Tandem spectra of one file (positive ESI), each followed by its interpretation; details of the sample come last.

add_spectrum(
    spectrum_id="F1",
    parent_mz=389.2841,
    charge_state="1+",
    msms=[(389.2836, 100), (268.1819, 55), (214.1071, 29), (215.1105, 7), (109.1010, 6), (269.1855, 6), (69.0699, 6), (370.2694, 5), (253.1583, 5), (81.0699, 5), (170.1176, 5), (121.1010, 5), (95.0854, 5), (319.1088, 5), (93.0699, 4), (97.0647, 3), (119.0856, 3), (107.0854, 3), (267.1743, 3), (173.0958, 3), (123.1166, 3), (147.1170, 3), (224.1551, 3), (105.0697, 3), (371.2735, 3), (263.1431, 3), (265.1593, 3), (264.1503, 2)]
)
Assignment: By mass alone: 170.1176 C9H16NO2+, 147.1170 C11H15+, 123.1166 C9H15+, 119.0856 C9H11+, 109.1010 C8H13+, 107.0854 C8H11+, 97.0647 C6H9O+, 95.0854 C7H11+, 93.0699 C7H9+, 81.0699 C6H9+, 69.0699 C5H9+. RT = 540 s

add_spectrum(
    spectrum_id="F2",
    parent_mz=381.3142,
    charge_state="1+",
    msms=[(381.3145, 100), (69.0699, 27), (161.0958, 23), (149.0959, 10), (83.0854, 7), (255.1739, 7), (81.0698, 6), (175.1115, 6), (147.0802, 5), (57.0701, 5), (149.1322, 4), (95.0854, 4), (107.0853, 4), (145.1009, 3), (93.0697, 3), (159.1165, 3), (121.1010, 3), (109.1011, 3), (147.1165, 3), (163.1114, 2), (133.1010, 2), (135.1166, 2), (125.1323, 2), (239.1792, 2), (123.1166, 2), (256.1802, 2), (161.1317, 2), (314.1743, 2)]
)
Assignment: Ion formula probably C27H41O+. (p = 0.63). RT = 542 s.
Annotated peaks: 57.0701: C4H9+; 69.0699: C5H9+; 81.0698: C6H9+; 83.0854: C6H11+; 93.0697: C7H9+; 95.0854: C7H11+; 107.0853: C8H11+; 109.1011: C8H13+; 123.1166: C9H15+; 125.1323: C9H17+; 133.1010: C10H13+; 135.1166: C10H15+; 145.1009: C11H13+; 147.0802: C10H11O+; 147.1165: C11H15+; 149.0959: C10H13O+; 149.1322: C11H17+; 159.1165: C12H15+; 161.0958: C11H13O+; 161.1317: C12H17+; 163.1114: C11H15O+; 175.1115: C12H15O+; 239.1792: C18H23+; 255.1739: C18H23O+; 381.3145: C27H41O+ (precursor)

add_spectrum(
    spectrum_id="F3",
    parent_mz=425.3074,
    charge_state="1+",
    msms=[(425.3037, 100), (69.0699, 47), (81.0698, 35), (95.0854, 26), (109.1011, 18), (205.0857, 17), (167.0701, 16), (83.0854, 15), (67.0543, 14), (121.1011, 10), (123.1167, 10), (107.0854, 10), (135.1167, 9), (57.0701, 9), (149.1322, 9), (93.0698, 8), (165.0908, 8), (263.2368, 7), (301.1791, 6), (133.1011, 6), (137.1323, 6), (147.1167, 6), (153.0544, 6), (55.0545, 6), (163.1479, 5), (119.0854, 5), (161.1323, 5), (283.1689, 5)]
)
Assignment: Formula candidates: C25H45O3S+ (score 0.39, explains 96%). By mass alone: 167.0701 C9H11O3+, 165.0908 C10H13O2+, 163.1479 C12H19+, 161.1323 C12H17+, 153.0544 C8H9O3+, 149.1322 C11H17+, 147.1167 C11H15+, 137.1323 C10H17+, 135.1167 C10H15+, 133.1011 C10H13+, 123.1167 C9H15+, 119.0854 C9H11+, 109.1011 C8H13+, 107.0854 C8H11+, 95.0854 C7H11+, 93.0698 C7H9+, 83.0854 C6H11+, 81.0698 C6H9+, 69.0699 C5H9+, 67.0543 C5H7+, 57.0701 C4H9+, 55.0545 C4H7+. RT = 553 s

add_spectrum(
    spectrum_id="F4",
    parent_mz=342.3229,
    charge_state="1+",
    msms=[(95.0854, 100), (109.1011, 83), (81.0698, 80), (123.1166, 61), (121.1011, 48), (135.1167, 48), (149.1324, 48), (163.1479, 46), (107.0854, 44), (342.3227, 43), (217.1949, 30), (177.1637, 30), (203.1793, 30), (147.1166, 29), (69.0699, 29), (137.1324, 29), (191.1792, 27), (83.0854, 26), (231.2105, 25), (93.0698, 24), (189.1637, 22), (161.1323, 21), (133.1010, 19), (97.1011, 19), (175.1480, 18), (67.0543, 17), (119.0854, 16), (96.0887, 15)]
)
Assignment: Ion formula probably C25H41+. What was isolated is the M+1 isotope of that ion. (p = 0.86). RT = 553 s

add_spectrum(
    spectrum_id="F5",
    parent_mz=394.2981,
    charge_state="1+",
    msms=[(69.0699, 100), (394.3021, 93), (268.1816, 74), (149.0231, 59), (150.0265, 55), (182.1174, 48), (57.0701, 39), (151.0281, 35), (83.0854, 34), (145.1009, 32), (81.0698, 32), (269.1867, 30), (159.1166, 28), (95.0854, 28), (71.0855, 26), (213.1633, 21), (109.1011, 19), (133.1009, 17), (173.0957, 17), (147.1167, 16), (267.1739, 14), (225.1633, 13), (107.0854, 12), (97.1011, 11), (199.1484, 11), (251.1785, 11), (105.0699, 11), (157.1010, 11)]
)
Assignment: By mass alone: 159.1166 C12H15+, 157.1010 C12H13+, 147.1167 C11H15+, 145.1009 C11H13+, 133.1009 C10H13+, 109.1011 C8H13+, 107.0854 C8H11+, 105.0699 C8H9+, 97.1011 C7H13+, 95.0854 C7H11+, 83.0854 C6H11+, 81.0698 C6H9+, 71.0855 C5H11+, 69.0699 C5H9+, 57.0701 C4H9+. RT = 555 s

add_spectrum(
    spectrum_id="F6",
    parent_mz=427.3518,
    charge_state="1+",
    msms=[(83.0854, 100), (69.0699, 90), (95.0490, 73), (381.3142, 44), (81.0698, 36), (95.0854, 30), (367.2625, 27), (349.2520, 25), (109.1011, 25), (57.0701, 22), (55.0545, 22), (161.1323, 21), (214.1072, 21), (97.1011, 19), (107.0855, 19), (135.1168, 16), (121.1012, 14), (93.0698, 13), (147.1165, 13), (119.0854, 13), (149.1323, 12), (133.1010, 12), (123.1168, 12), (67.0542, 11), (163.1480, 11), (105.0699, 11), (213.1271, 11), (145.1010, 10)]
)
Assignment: Formula candidates: C24H47N2O4+ (score 0.52, explains 84%). If right, neutral C24H46N2O4, [M+H]+. Assuming C24H47N2O4+: main product ions: 214.1072 C10H16NO4+, 213.1271 C15H17O+, 163.1480 C12H19+, 161.1323 C12H17+, 149.1323 C11H17+, 147.1165 C11H15+, 145.1010 C11H13+, 135.1168 C10H15+, 133.1010 C10H13+, 123.1168 C9H15+, 119.0854 C9H11+, 109.1011 C8H13+, 107.0855 C8H11+, 105.0699 C8H9+, 97.1011 C7H13+, 95.0854 C7H11+, 95.0490 C6H7O+, 93.0698 C7H9+, 83.0854 C6H11+, 81.0698 C6H9+, 69.0699 C5H9+, 67.0542 C5H7+, 57.0701 C4H9+, 55.0545 C4H7+. RT = 558 s

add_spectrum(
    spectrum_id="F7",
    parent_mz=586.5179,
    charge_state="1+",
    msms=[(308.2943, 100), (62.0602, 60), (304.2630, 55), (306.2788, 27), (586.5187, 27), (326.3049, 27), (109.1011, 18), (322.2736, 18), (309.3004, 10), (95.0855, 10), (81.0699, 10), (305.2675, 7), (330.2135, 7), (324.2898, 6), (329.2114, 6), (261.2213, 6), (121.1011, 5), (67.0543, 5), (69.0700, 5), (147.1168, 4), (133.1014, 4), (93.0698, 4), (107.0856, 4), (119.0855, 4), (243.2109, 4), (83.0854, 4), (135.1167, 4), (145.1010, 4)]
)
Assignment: Ion formula probably C38H68NO3+. (p = 0.78). RT = 600 s.
Annotated peaks: 62.0602: C2H8NO+; 67.0543: C5H7+; 69.0700: C5H9+; 81.0699: C6H9+; 93.0698: C7H9+; 95.0855: C7H11+; 107.0856: C8H11+; 109.1011: C8H13+; 133.1014: C10H13+; 147.1168: C11H15+; 261.2213: C18H29O+; 304.2630: C20H34NO+; 306.2788: C20H36NO+; 308.2943: C20H38NO+; 322.2736: C20H36NO2+; 324.2898: C20H38NO2+; 326.3049: C20H40NO2+; 586.5187: C38H68NO3+ (precursor)

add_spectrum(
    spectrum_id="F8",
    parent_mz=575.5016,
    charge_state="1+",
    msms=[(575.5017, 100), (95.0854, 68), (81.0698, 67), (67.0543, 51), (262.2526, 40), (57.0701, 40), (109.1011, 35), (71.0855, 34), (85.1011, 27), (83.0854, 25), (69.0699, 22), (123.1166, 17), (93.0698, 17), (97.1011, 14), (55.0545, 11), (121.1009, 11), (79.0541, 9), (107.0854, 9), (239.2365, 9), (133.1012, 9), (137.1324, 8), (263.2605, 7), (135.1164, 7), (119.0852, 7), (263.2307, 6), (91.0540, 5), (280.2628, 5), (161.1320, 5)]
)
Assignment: Ion formula probably C37H67O4+. The call may need more than this one scan. (p = 0.62). RT = 723 s.
Annotated peaks: 55.0545: C4H7+; 57.0701: C4H9+; 67.0543: C5H7+; 69.0699: C5H9+; 71.0855: C5H11+; 79.0541: C6H7+; 81.0698: C6H9+; 83.0854: C6H11+; 85.1011: C6H13+; 91.0540: C7H7+; 93.0698: C7H9+; 95.0854: C7H11+; 97.1011: C7H13+; 107.0854: C8H11+; 109.1011: C8H13+; 119.0852: C9H11+; 123.1166: C9H15+; 133.1012: C10H13+; 135.1164: C10H15+; 137.1324: C10H17+; 161.1320: C12H17+; 239.2365: C16H31O+; 575.5017: C37H67O4+ (precursor)

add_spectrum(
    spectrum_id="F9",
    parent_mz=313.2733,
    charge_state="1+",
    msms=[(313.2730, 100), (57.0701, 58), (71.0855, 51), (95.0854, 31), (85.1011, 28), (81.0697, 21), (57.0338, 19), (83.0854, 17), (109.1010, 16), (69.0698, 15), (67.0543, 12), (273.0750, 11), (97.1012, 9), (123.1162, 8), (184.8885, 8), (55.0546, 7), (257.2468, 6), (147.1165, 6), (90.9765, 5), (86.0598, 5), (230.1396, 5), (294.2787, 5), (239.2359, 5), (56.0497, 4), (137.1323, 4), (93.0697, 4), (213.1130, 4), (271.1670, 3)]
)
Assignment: Likely the lipid MG 16:0 (C19H38O4, [M+H-H2O]+). (p = 0.90). RT = 724 s.
Annotated peaks: 55.0546: C4H7+; 57.0338: C3H5O+; 57.0701: C4H9+; 67.0543: C5H7+; 69.0698: C5H9+; 71.0855: C5H11+; 81.0697: C6H9+; 83.0854: C6H11+; 85.1011: C6H13+; 93.0697: C7H9+; 95.0854: C7H11+; 97.1012: C7H13+; 109.1010: C8H13+; 123.1162: C9H15+; 137.1323: C10H17+; 147.1165: C11H15+; 239.2359: C16H31O+ loss of C3H6O2; 257.2468: C16H33O2+ loss of C3H4O; 313.2730: C19H37O3+ (precursor)

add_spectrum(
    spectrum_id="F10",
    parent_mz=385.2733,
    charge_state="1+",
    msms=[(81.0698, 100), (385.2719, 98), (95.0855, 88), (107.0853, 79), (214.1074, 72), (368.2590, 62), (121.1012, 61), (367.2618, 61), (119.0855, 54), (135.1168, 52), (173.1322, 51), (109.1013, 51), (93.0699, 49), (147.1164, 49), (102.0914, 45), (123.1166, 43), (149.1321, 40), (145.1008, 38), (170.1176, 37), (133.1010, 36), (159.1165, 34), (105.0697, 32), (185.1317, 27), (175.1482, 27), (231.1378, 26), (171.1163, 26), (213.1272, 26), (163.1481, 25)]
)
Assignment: Likely terpestacin, CC1=CCC2(C)C(=O)C(O)=C(C(C)CO)C2CC=C(C)C(O)CCC(C)=CCC1 (C25H38O4, [M+H-H2O]+). Class: Prenol lipids. (p = 0.74). RT = 730 s.
Annotated peaks: 81.0698: C6H9+; 93.0699: C7H9+; 95.0855: C7H11+; 105.0697: C8H9+; 107.0853: C8H11+; 109.1013: C8H13+; 119.0855: C9H11+; 123.1166: C9H15+; 133.1010: C10H13+; 135.1168: C10H15+; 145.1008: C11H13+; 147.1164: C11H15+; 149.1321: C11H17+; 159.1165: C12H15+; 163.1481: C12H19+; 171.1163: C13H15+; 173.1322: C13H17+; 175.1482: C13H19+; 185.1317: C14H17+; 213.1272: C15H17O+; 231.1378: C15H19O2+; 367.2618: C25H35O2+ loss of H2O; 385.2719: C25H37O3+ (precursor)
Possible structures for C25H38O4 [M+H-H2O]+ (probability): terpestacin, CC1=CCC2(C)C(=O)C(O)=C(C(C)CO)C2CC=C(C)C(O)CCC(C)=CCC1, p=0.74; not listed, p=0.26

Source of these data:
Source: Alternaria
Acquired on: Q Exactive
Sample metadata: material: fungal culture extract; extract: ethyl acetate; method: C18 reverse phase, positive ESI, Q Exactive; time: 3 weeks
Study: Chemical and Genetic Fungal Diversity
Tags: LCMS, ALTERNARIA
